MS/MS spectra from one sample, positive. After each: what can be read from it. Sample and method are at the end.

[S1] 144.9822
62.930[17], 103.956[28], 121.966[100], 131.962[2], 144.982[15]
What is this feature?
Reads as inorganic or metal-containing ion. Confidence 0.80. Observed at 752 s.

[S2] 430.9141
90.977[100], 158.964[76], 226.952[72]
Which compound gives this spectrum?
Probably not a sample metabolite as such: salt cluster ion, C6H6O12Na7+. Confidence 0.84. Observed at 754 s.

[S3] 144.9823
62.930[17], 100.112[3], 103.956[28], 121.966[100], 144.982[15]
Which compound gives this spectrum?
Reads as inorganic or metal-containing ion. Confidence 0.80. Observed at 759 s.

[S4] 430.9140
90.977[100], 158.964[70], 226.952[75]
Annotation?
Probably not a sample metabolite as such: salt cluster ion, C6H6O12Na7+. Confidence 0.84. Observed at 759 s.

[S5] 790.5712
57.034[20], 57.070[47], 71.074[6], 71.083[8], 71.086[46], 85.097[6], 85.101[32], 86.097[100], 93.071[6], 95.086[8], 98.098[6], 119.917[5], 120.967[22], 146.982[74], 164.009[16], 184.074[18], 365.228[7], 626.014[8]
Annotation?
Ion formula probably C44H82NNaO7P+. Class: Glycerophospholipids. This scan alone may not settle the call. Confidence 0.82. Observed at 763 s.
Assigned peaks: 365.228 = C28H29+; 164.009 = C2H8NNaO4P+; 146.982 = C2H5NaO4P+; 95.086 = C7H11+; 93.071 = C7H9+; 86.097 = C5H12N+; 85.101 = C6H13+; 71.086 = C5H11+; 57.070 = C4H9+; 57.034 = C3H5O+

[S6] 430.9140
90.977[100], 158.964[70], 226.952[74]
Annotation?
Probably not a sample metabolite as such: salt cluster ion, C6H6O12Na7+. Confidence 0.84. Observed at 767 s.

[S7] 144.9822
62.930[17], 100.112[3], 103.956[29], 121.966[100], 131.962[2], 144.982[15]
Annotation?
Reads as inorganic or metal-containing ion. Confidence 0.80. Observed at 769 s.

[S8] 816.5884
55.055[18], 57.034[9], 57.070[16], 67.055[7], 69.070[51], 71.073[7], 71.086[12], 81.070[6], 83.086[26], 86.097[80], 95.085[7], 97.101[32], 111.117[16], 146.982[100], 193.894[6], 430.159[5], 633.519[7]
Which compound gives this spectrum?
No confident match or formula. Observed at 769 s.

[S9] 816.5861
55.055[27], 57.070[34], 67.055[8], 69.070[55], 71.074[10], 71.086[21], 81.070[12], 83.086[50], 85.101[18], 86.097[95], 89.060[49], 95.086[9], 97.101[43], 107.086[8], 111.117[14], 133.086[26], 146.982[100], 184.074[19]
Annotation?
No annotation. Observed at 773 s.

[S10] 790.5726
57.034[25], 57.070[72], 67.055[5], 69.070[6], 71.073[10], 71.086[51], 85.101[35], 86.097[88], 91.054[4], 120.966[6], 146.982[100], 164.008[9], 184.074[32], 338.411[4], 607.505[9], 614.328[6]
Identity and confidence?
Tentatively the lipid PC O-36:4 (C44H82NO7P, [M+Na]+). Confidence 0.53. Observed at 774 s.
Assigned peaks: 164.008 = C2H8NNaO4P+; 146.982 = C2H5NaO4P+; 91.054 = C7H7+; 86.097 = C5H12N+; 85.101 = C6H13+; 71.086 = C5H11+; 69.070 = C5H9+; 67.055 = C5H7+; 57.070 = C4H9+; 57.034 = C3H5O+

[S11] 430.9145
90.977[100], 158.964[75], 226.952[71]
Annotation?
Probably not a sample metabolite as such: salt cluster ion, C6H6O12Na7+. Confidence 0.84. Observed at 778 s.

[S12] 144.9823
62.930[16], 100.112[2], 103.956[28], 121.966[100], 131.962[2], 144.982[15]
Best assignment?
Reads as inorganic or metal-containing ion. Confidence 0.80. Observed at 778 s.

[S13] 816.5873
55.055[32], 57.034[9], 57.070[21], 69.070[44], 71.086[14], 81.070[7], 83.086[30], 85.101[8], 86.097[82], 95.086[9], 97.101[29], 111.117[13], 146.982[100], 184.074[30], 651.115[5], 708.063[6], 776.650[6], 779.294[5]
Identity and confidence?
Not annotated. Observed at 778 s.

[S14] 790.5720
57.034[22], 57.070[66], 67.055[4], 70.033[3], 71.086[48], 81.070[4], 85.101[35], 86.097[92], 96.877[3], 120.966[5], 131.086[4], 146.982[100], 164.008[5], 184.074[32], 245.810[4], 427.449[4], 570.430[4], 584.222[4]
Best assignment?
Tentatively the lipid PC O-36:4 (C44H82NO7P, [M+Na]+). Confidence 0.52. Observed at 779 s.
Assigned peaks: 164.008 = C2H8NNaO4P+; 146.982 = C2H5NaO4P+; 86.097 = C5H12N+; 85.101 = C6H13+; 81.070 = C6H9+; 71.086 = C5H11+; 67.055 = C5H7+; 57.070 = C4H9+; 57.034 = C3H5O+

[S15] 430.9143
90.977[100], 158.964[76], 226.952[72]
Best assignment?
Probably not a sample metabolite as such: salt cluster ion, C6H6O12Na7+. Confidence 0.84. Observed at 783 s.

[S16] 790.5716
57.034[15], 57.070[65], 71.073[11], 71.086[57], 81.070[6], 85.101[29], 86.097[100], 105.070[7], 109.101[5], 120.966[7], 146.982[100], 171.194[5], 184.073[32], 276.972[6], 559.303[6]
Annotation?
Tentatively the lipid PC O-36:4 (C44H82NO7P, [M+Na]+). Confidence 0.53. Observed at 784 s.
Assigned peaks: 146.982 = C2H5NaO4P+; 109.101 = C8H13+; 105.070 = C8H9+; 86.097 = C5H12N+; 85.101 = C6H13+; 81.070 = C6H9+; 71.086 = C5H11+; 57.070 = C4H9+; 57.034 = C3H5O+

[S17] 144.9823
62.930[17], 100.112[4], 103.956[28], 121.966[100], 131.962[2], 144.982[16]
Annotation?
Reads as inorganic or metal-containing ion. Confidence 0.80. Observed at 787 s.

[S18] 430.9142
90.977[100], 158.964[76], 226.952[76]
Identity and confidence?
Probably not a sample metabolite as such: salt cluster ion, C6H6O12Na7+. Confidence 0.84. Observed at 788 s.

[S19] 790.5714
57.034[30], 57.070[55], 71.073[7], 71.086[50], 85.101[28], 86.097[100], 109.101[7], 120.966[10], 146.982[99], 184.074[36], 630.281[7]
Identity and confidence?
Tentatively the lipid PC O-36:4 (C44H82NO7P, [M+Na]+). Confidence 0.53. Observed at 789 s.
Assigned peaks: 146.982 = C2H5NaO4P+; 109.101 = C8H13+; 86.097 = C5H12N+; 85.101 = C6H13+; 71.086 = C5H11+; 57.070 = C4H9+; 57.034 = C3H5O+

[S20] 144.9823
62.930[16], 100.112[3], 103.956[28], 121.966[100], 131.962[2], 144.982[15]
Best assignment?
Reads as inorganic or metal-containing ion. Confidence 0.80. Observed at 793 s.

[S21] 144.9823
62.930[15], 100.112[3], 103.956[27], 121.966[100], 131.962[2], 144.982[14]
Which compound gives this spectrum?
Reads as inorganic or metal-containing ion. Confidence 0.80. Observed at 800 s.

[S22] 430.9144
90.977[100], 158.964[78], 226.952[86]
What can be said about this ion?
Probably not a sample metabolite as such: salt cluster ion, C6H6O12Na7+. Confidence 0.84. Observed at 800 s.

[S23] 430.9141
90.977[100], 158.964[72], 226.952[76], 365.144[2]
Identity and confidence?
Probably not a sample metabolite as such: salt cluster ion, C6H6O12Na7+. Confidence 0.84. Observed at 806 s.

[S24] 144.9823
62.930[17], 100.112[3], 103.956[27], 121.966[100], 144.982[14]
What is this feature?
Reads as inorganic or metal-containing ion. Confidence 0.80. Observed at 811 s.

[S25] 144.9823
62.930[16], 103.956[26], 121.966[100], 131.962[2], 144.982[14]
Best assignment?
Reads as inorganic or metal-containing ion. Confidence 0.80. Observed at 823 s.

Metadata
Species: Mus musculus
MS platform: Q Exactive
Study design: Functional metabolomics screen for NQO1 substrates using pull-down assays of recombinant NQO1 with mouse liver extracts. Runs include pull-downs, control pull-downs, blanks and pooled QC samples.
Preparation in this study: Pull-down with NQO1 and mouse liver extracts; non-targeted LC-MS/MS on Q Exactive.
Material: liver extract
Project: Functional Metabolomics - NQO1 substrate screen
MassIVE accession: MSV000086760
